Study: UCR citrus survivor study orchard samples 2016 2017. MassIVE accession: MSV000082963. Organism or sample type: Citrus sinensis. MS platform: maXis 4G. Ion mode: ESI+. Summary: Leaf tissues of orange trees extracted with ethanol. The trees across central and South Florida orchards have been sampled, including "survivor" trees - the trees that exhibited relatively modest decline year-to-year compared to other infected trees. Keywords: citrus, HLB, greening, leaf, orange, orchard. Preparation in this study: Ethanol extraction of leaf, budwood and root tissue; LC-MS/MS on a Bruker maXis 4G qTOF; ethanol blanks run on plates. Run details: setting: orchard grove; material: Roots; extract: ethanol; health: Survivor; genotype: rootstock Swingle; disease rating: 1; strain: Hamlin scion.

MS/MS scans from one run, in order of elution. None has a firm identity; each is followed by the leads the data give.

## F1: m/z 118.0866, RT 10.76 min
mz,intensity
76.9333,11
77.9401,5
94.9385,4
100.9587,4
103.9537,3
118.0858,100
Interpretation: Ion formula C5H12NO2+; adduct and structure open. This scan alone may not settle the call.

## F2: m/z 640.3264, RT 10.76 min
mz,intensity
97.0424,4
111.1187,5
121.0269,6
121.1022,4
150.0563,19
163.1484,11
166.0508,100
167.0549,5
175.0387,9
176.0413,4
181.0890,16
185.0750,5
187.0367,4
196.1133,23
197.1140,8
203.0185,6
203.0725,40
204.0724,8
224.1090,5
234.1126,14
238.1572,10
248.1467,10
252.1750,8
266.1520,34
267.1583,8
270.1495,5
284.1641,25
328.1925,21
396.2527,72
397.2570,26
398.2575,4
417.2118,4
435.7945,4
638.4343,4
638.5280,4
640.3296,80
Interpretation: Best ion formula, uncertain: C39H46NO7+. This ion alone may not settle the call.
Fragment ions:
640.3296 precursor
396.2527 C25H34NO3+
284.1641 C18H22NO2+
270.1495 C17H20NO2+
266.1520 C15H22O4+•
252.1750 C18H22N+
234.1126 C13H16NO3+
203.0725 C15H9N+•
203.0185 C7H7O7+
181.0890 C13H11N+•
175.0387 C10H7O3+
166.0508 C8H8NO3+
163.1484 C12H19+
121.1022 C9H13+

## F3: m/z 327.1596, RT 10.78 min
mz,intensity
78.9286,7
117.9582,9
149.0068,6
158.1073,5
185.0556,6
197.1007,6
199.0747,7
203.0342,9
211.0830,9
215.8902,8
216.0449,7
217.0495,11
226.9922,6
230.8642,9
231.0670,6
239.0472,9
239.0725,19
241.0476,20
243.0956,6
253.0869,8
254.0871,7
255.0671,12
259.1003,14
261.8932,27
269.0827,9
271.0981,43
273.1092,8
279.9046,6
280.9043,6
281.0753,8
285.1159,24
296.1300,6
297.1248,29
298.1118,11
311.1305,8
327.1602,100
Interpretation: Best ion formula, uncertain: C20H23O4+.
